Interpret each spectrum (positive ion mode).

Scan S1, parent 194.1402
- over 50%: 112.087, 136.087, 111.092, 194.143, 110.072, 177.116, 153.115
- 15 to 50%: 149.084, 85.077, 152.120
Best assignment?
Formula candidates: C9H16N5+ (53% of fragment height). The first would be C9H15N5 as [M+H]+. Assuming C9H16N5+: peaks explained: 136.087 C7H10N3+, 112.087 C5H10N3+, 111.092 C6H11N2+, 110.072 C5H8N3+, 85.077 C4H9N2+. Observed at 6.5 min.

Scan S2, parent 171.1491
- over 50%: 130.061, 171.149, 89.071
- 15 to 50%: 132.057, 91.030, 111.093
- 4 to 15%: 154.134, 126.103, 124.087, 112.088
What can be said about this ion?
Best ion formula, uncertain: C9H19N2O+. This spectrum alone may not be enough to confirm it. Observed at 6.5 min.

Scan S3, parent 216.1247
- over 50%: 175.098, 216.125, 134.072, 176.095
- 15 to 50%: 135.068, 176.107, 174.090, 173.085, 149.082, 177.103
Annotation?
The ion is C11H14N5+. A better scan would help confirm this. Observed at 6.5 min.

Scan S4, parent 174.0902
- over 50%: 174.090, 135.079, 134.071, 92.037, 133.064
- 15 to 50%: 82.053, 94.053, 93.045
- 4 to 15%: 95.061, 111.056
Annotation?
Not annotated. Observed at 6.6 min.

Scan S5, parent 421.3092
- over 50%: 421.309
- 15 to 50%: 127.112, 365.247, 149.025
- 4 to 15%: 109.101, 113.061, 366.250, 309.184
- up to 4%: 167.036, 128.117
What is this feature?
Precursor loses C4H8 to 365.247. Fragments with one fitting formula: 127.112 C8H15O+, 109.101 C8H13+. Observed at 6.6 min.

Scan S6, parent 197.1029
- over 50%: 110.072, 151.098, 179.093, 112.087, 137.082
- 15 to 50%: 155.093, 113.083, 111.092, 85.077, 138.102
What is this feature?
Likely formula C8H12N4O2 ([M+H]+, ion C8H13N4O2+). Observed at 6.6 min.
Candidates for C8H12N4O2 [M+H]+, with the chance of each: 2-acetamido-3-(1H-imidazol-5-yl)propanamide, CC(=O)NC(Cc1cnc[nH]1)C(N)=O: 0.09; N-acetyl-2-amino-3-(1H-imidazol-5-yl)propanamide, CC(=O)NC(=O)C(N)Cc1cnc[nH]1: 0.06; CC(=N)NC(Cc1cnc[nH]1)C(=O)O (in silico): 0.03; something else: 0.82
Assigned peaks: 179.093 = C8H11N4O+ (H2O lost); 155.093 = C6H11N4O+ (C2H2O lost); 151.098 = C7H11N4+ (CH2O2 lost); 138.102 = C7H12N3+ (CHNO2 lost); 137.082 = C6H9N4+ (C2H4O2 lost); 113.083 = C4H9N4+ (C4H4O2 lost); 112.087 = C5H10N3+ (C3H3NO2 lost); 111.092 = C6H11N2+ (C2H2N2O2 lost); 110.072 = C5H8N3+ (C3H5NO2 lost); 85.077 = C4H9N2+

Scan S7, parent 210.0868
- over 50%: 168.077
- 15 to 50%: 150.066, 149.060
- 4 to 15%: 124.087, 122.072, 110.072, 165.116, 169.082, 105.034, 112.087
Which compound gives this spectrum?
Best ion formula, uncertain: C9H12N3O3+. A better scan would help confirm this. Observed at 6.7 min.
Assigned peaks: 168.077 = C7H10N3O2+ (C2H2O lost); 150.066 = C7H8N3O+ (C2H4O2 lost); 124.087 = C6H10N3+ (C3H2O3 lost); 122.072 = C6H8N3+ (C3H4O3 lost); 112.087 = C5H10N3+ (C4H2O3 lost); 110.072 = C5H8N3+; 105.034 = C7H5O+

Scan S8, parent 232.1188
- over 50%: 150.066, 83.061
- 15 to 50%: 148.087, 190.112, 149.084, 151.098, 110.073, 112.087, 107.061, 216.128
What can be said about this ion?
Best ion formula, uncertain: C11H14N5O+. This ion alone may not settle the call. Observed at 6.7 min.
Assigned peaks: 151.098 = C7H11N4+ (C4H3NO lost); 150.066 = C7H8N3O+ (C4H6N2 lost); 149.084 = C9H11NO+•; 148.087 = C8H10N3+ (C3H4N2O lost); 112.087 = C5H10N3+; 107.061 = C6H7N2+; 83.061 = C4H7N2+

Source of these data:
Study organism: Bike
Mass spectrometer: Q Exactive
Study design: The design has no defined comparison groups, and sample sites are only known from plate positions.
Preparation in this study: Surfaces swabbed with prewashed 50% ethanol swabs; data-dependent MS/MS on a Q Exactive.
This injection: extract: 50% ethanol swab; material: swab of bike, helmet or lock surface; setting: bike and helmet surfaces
Dataset: Wide MS Course Human Habitat Group 1
MassIVE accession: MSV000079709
